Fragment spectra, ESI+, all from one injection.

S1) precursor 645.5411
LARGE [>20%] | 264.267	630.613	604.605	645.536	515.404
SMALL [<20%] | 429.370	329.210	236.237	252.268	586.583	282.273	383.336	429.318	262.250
The ion is C39H74NaO5+. This ion alone may not settle the call. Much of the strong signal is not assigned to this ion. Retention 8.5 min.

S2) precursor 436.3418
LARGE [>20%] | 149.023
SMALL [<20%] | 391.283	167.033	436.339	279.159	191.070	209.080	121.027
Likely formula C26H42O4 ([M+NH4]+, ion C26H46NO4+). Likely class: Benzene and substituted derivatives. This scan alone may not settle the call. Retention 8.4 min.
Peak assignments: 149.023 C8H5O3+ | 167.033 C8H7O4+ | 191.070 C11H11O3+ | 279.159 C16H23O4+ | 391.283 C24H39O4+ (loss of C2H7N) | 436.339 C26H46NO4+ precursor

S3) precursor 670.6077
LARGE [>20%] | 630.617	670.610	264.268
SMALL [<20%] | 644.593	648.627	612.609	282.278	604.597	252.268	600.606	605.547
A weak lead: Cer 42:2;O2, C42H81NO3, [M+Na]+. Retention 8.5 min.
Peak assignments: 252.268 C17H34N+ | 264.268 C18H34N+ | 282.278 C18H36NO+ | 612.609 C42H78NO+ (loss of H3NaO2) | 670.610 C42H81NNaO3+ precursor

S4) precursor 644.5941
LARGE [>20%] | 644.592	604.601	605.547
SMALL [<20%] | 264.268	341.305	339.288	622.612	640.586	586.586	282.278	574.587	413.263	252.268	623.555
Likely formula C40H79NO3 ([M+Na]+, ion C40H79NNaO3+). Retention 8.5 min.
Peak assignments: 264.268 C18H34N+ | 282.278 C18H36NO+ | 339.288 C21H39O3+ | 341.305 C21H41O3+ | 586.586 C38H77NNaO+ (loss of C2H2O2) | 644.592 C40H79NNaO3+ precursor

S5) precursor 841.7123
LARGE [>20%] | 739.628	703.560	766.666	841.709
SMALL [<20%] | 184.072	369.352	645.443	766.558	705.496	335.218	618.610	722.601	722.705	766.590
Probably SM 44:2;O2, C49H97N2O6P, as [M+H]+. This scan alone may not settle the call. Retention 8.8 min.
Peak assignments: 184.072 C5H15NO4P+ | 369.352 C27H45+ | 841.709 C49H98N2O6P+ precursor

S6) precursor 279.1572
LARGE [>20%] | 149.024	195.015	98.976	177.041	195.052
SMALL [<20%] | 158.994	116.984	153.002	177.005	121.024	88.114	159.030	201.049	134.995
Likely formula C16H22O4 ([M+H]+, ion C16H23O4+). Much of the strong signal is not assigned to this ion. Retention 8.8 min.

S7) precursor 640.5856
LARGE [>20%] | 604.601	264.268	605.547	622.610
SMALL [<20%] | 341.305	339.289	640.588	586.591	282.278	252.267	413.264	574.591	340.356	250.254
The ion is C39H78NO5+. Much of the strong signal is not assigned to this ion. Retention 8.5 min.

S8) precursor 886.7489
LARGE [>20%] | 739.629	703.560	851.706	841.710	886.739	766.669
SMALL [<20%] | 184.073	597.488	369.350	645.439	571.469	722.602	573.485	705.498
The ion is C55H100NO7+. Likely class: Glycerolipids. This scan alone may not settle the call. Retention 8.8 min.
Peak assignments: 184.073 C9H12O4+• | 369.350 C27H45+ | 571.469 C37H63O4+ | 573.485 C37H65O4+ | 597.488 C39H65O4+ | 766.669 C50H88NO4+ | 841.710 C53H95NO6+• | 851.706 C55H95O6+ (loss of H2O + NH3) | 886.739 C55H100NO7+ precursor

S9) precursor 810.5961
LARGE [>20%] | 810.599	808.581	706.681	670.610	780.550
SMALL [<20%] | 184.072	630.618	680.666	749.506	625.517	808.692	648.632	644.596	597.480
The ion is C46H85NO8P+. This scan alone may not settle the call. Retention 8.5 min.

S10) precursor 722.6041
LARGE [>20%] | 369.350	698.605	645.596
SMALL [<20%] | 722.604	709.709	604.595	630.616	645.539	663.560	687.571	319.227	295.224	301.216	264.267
Likely formula C47H76O4 ([M+NH4]+, ion C47H80NO4+). Likely class: Steroids and steroid derivatives. This scan alone may not settle the call. Retention 8.5 min.
Peak assignments: 319.227 C20H31O3+ | 369.350 C27H45+ | 645.596 C46H77O+ (loss of CH3NO3) | 687.571 C47H75O3+ (loss of H2O + NH3) | 722.604 C47H80NO4+ precursor

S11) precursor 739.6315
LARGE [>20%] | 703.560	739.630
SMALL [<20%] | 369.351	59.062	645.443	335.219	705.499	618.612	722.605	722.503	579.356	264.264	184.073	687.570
Best ion formula, uncertain: C47H83N2O4+. This ion alone may not settle the call. Much of the strong signal is not assigned to this ion. Retention 8.8 min.

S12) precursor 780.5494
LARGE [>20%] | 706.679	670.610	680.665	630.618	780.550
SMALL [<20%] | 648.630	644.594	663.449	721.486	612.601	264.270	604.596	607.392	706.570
Best ion formula, uncertain: C42H80NNaO8P+. This ion alone may not settle the call. Much of the strong signal is not assigned to this ion. Retention 8.5 min.

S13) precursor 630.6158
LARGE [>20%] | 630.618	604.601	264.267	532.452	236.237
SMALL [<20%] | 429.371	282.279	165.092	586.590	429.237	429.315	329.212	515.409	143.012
Best ion formula, uncertain: C42H80NO2+. Likely class: Sphingolipids. Retention 8.5 min.
Peak assignments: 236.237 C16H30N+ | 264.267 C18H34N+ | 282.279 C18H36NO+ | 586.590 C40H76NO+ (loss of C2H4O) | 604.601 C40H78NO2+ (loss of C2H2) | 630.618 C42H80NO2+ precursor

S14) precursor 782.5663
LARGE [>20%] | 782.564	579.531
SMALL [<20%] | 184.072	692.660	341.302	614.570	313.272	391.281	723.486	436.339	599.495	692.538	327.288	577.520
Probably PC 36:4, C44H80NO8P, as [M+H]+. Retention 8.5 min.
Peak assignments: 184.072 C5H15NO4P+ | 313.272 C19H37O3+ | 341.302 C21H41O3+ | 391.281 C24H39O4+ | 436.339 C26H46NO4+ | 579.531 C37H71O4+ | 614.570 C37H76NO5+ | 782.564 C44H81NO8P+ precursor

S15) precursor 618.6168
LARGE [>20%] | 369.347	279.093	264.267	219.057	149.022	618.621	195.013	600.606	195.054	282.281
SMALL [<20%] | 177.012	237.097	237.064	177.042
Best ion formula, uncertain: C41H80NO2+. Much of the strong signal is not assigned to this ion. Retention 8.8 min.

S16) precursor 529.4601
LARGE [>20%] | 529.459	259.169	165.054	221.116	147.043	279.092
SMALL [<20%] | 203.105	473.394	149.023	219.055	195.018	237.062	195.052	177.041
Tentatively CCCCCCCCCCCCCCCCCCOC(=O)C=Cc1cc(C(C)(C)C)c(O)c(C(C)(C)C)c1 or a related isomer (C35H60O3, [M+H]+). Retention 8.4 min.
Peak assignments: 147.043 C9H7O2+ | 149.023 C8H5O3+ | 165.054 C9H9O3+ | 203.105 C13H15O2+ | 221.116 C13H17O3+ | 259.169 C17H23O2+ | 529.459 C35H61O3+ precursor
Possible structures for C35H60O3 [M+H]+ (probability): 0.63 CCCCCCCCCCCCCCCCCCOC(=O)C=Cc1cc(C(C)(C)C)c(O)c(C(C)(C)C)c1 | 0.37 other

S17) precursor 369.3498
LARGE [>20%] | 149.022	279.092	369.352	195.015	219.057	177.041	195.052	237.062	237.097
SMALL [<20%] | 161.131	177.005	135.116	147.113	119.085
The ion is C27H45+. This scan alone may not settle the call. Much of the strong signal is not assigned to this ion. Retention 8.8 min.

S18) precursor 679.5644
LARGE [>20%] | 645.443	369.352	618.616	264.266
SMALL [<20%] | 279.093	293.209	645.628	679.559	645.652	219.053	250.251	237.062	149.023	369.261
The ion is C45H75O4+. This scan alone may not settle the call. Much of the strong signal is not assigned to this ion. Retention 8.8 min.

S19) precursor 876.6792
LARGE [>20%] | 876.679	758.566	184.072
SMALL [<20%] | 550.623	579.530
Best ion formula, uncertain: C52H95NO7P+. This scan alone may not settle the call. Retention 8.4 min.

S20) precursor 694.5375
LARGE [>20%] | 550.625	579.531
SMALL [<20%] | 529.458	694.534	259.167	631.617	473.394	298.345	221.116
Best ion formula, uncertain: C37H77NO8P+. Much of the strong signal is not assigned to this ion. Retention 8.4 min.

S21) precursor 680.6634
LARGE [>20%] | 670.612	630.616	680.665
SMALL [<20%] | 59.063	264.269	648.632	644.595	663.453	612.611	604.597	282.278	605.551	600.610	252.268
Likely inorganic or metal-containing ion. Retention 8.5 min.

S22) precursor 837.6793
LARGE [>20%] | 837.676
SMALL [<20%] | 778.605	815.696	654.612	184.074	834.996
Probably SM 42:1;O2, C47H95N2O6P, as [M+Na]+. Retention 8.6 min.
Peak assignments: 778.605 C44H86NNaO6P+ (loss of C3H9N) | 837.676 C47H95N2NaO6P+ precursor

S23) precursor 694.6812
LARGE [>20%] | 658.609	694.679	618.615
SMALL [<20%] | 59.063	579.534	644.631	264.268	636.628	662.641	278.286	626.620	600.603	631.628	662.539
Likely inorganic or metal-containing ion. Retention 8.7 min.

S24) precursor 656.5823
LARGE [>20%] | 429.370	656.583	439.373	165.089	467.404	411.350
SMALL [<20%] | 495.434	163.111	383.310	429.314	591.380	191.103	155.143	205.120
The ion is C39H78NO6+. This scan alone may not settle the call. Much of the strong signal is not assigned to this ion. Retention 8.8 min.

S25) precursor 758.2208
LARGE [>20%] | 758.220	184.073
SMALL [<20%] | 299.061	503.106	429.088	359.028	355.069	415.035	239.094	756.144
Likely siloxane background ion. Retention 8.6 min.

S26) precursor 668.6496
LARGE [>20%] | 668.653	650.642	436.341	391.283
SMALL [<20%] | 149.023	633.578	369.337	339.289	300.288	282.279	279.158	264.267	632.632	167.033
Best ion formula, uncertain: C42H86NO4+. This scan alone may not settle the call. Retention 8.7 min.

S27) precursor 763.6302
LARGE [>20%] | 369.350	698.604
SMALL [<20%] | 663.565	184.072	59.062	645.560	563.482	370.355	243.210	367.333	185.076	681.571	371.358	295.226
A weak lead: PC O-34:1, C42H84NO7P, [M+NH4]+. Retention 8.8 min.
Peak assignments: 184.072 C5H15NO4P+ | 369.350 C27H45+

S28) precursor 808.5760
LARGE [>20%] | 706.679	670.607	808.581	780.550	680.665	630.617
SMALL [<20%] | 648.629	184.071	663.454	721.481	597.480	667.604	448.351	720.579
Best ion formula, uncertain: C44H84NNaO8P+. This ion alone may not settle the call. Retention 8.5 min.
Peak assignments: 648.629 C42H82NO3+ | 670.607 C42H81NNaO3+ | 780.550 C42H80NNaO8P+ (loss of C2H4) | 808.581 C44H84NNaO8P+ precursor

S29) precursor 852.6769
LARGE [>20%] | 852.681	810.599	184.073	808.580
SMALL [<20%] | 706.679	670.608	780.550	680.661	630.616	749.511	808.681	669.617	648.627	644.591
Best ion formula, uncertain: C50H95NO7P+. This scan alone may not settle the call. Retention 8.5 min.

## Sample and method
Organism or sample type: Homo sapiens
Material: plasma
Project: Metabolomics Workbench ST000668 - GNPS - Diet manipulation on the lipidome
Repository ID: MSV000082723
